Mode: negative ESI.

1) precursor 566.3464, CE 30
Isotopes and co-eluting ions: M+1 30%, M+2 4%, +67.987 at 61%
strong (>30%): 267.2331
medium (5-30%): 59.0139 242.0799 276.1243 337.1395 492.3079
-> Likely the lipid LPC 17:1 (C25H50NO7P, [M+CH3COO]-). Observed at 9.0 min.
Peak assignments: m/z 492.3079 C24H47NO7P- loss of C3H6O2 | m/z 276.1243 C15H18NO4- | m/z 267.2331 C17H31O2- | m/z 242.0799 C7H17NO6P- | m/z 59.0139 C2H3O2-

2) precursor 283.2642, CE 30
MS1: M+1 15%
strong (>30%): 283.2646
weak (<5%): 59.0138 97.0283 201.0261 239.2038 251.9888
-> Composition C18H35O2-; not identified further. Possibly formed in the source. Observed at 9.1 min.

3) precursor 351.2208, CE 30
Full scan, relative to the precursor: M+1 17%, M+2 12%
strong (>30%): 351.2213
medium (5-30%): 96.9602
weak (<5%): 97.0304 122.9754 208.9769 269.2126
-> Candidate ion formulas, none certain: C17H35O5S- (89% of fragment height). Top candidate: [M-H]- of C17H36O5S. If C17H35O5S-: fragments: 269.2126 C16H29O3-, 122.9754 C2H3O4S-, 97.0304 C5H5O2-, 96.9602 HO4S-. Observed at 9.1 min.

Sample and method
Organism or sample type: Mus musculus
Mass spectrometer: Thermo Q Exactive Plus Orbitrap
Study design: Mouse N2A cells lacking Piezo1 were transfected with an empty tdTomato vector (mock), TMEM120A or TMEM120B. Lipid profiles were compared to test whether TMEM120A changes cellular lipid content, which could explain its inhibition of PIEZO2 channels.
Material: Neuro2A cells
Strain: N2A Piezo1 knockout cell line
Time: 48 hours after transfection
Method: negative ionization, reversed phase lipidomics
This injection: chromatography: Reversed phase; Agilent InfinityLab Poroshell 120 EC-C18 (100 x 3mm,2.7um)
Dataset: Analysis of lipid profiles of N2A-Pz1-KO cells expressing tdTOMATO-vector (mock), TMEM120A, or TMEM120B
